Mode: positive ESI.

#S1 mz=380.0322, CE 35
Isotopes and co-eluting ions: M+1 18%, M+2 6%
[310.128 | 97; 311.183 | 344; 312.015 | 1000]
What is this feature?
Likely inorganic or metal-containing ion. This scan alone may not settle the call. Eluted at 37.9 min.

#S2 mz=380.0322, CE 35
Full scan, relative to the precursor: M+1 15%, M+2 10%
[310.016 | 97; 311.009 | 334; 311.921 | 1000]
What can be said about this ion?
Likely inorganic or metal-containing ion. This scan alone may not settle the call. Eluted at 37.9 min.

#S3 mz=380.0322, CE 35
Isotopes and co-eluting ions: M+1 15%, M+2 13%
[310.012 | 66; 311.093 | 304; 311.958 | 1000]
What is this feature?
Likely inorganic or metal-containing ion. This scan alone may not settle the call. Eluted at 38.0 min.

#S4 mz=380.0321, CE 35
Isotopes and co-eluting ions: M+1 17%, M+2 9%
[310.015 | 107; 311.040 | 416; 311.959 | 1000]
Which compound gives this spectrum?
Likely inorganic or metal-containing ion. This scan alone may not settle the call. Eluted at 38.0 min.

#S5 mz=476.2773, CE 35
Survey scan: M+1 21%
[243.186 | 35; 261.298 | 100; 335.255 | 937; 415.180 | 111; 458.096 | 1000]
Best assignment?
Ion formula probably C23H43NO7P+. Much of the strong signal is not assigned to this ion. Eluted at 38.0 min.

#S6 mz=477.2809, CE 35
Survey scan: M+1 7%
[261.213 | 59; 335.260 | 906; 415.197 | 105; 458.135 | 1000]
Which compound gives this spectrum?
Ion formula probably C23H43NO7P+. The selected precursor is its M+1 isotope peak. Eluted at 38.0 min.

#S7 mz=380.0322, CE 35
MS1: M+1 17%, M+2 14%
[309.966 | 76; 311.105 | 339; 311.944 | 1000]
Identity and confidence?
Likely inorganic or metal-containing ion. This scan alone may not settle the call. Eluted at 38.1 min.

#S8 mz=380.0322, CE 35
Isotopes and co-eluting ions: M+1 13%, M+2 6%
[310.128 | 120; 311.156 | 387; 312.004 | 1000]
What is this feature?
Likely inorganic or metal-containing ion. This scan alone may not settle the call. Eluted at 38.1 min.

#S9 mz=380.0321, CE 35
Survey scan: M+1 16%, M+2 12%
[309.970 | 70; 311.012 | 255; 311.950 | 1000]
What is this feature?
Likely inorganic or metal-containing ion. This scan alone may not settle the call. Eluted at 38.1 min.

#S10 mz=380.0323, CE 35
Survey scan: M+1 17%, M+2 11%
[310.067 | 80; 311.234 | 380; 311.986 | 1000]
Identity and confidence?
Likely inorganic or metal-containing ion. This scan alone may not settle the call. Eluted at 38.2 min.

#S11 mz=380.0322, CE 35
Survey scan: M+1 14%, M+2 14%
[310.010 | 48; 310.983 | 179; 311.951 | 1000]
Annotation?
Likely inorganic or metal-containing ion. Eluted at 38.2 min.

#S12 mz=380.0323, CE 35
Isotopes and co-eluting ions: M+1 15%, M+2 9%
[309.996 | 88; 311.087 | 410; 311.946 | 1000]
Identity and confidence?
Likely inorganic or metal-containing ion. This scan alone may not settle the call. Eluted at 38.2 min.

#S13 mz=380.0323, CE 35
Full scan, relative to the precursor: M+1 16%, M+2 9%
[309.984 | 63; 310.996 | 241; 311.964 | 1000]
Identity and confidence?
Likely inorganic or metal-containing ion. This scan alone may not settle the call. Eluted at 38.2 min.

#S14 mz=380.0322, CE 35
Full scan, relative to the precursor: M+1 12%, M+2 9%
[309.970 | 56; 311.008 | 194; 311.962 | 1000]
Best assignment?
Likely inorganic or metal-containing ion. This scan alone may not settle the call. Eluted at 38.3 min.

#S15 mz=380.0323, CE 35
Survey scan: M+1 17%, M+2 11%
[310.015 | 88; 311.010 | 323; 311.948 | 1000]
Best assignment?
Likely inorganic or metal-containing ion. This scan alone may not settle the call. Eluted at 38.3 min.

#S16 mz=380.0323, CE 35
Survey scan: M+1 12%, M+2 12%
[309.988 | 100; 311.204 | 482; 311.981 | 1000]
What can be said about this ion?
Likely inorganic or metal-containing ion. This scan alone may not settle the call. Eluted at 38.3 min.

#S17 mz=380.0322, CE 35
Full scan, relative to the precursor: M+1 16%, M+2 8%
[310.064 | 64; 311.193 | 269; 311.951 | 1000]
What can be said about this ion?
Likely inorganic or metal-containing ion. This scan alone may not settle the call. Eluted at 38.4 min.

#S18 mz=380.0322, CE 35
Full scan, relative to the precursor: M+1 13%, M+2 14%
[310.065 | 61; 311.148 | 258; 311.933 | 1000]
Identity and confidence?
Likely inorganic or metal-containing ion. This scan alone may not settle the call. Eluted at 38.4 min.

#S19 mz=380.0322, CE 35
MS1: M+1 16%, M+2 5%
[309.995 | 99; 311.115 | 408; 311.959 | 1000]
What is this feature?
Likely inorganic or metal-containing ion. This scan alone may not settle the call. Eluted at 38.4 min.

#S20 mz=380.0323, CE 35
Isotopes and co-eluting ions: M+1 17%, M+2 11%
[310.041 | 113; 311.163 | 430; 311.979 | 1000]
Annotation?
Likely inorganic or metal-containing ion. This scan alone may not settle the call. Eluted at 38.5 min.

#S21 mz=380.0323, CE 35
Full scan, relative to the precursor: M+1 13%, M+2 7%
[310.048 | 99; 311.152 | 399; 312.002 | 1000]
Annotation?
Likely inorganic or metal-containing ion. This scan alone may not settle the call. Eluted at 38.5 min.

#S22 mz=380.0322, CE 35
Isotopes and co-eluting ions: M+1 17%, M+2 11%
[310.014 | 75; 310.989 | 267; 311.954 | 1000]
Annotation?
Likely inorganic or metal-containing ion. Eluted at 38.5 min.

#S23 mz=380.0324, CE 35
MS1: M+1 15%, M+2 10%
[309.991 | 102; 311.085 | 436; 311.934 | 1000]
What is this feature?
Likely inorganic or metal-containing ion. This scan alone may not settle the call. Eluted at 38.5 min.

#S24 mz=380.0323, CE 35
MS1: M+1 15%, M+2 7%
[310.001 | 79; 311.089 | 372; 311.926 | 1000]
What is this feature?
Likely inorganic or metal-containing ion. This scan alone may not settle the call. Eluted at 38.6 min.

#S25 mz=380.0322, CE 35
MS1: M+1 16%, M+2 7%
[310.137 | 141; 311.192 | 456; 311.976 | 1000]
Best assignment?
Likely inorganic or metal-containing ion. This scan alone may not settle the call. Eluted at 38.6 min.

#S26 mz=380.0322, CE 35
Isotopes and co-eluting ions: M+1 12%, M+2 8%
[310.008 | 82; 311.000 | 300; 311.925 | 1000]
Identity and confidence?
Likely inorganic or metal-containing ion. This scan alone may not settle the call. Eluted at 38.6 min.

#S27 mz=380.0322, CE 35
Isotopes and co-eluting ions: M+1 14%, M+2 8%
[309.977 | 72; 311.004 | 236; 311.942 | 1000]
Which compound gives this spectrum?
Likely inorganic or metal-containing ion. This scan alone may not settle the call. Eluted at 38.7 min.

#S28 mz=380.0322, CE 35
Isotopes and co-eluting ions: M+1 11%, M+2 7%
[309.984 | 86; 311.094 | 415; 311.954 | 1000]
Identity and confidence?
Likely inorganic or metal-containing ion. Eluted at 38.7 min.

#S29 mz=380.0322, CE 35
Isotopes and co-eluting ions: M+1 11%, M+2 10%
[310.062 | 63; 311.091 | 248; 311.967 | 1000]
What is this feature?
Likely inorganic or metal-containing ion. This scan alone may not settle the call. Eluted at 38.7 min.

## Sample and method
Organism listed for the study: Spinacia oleracea
Mass spectrometer: LTQ-FT (Thermo Fisher Scientific)
Sample: tissue: leaf; treatment: no film; cultivar: Nihon; organism: Spinacia oleracea
Repository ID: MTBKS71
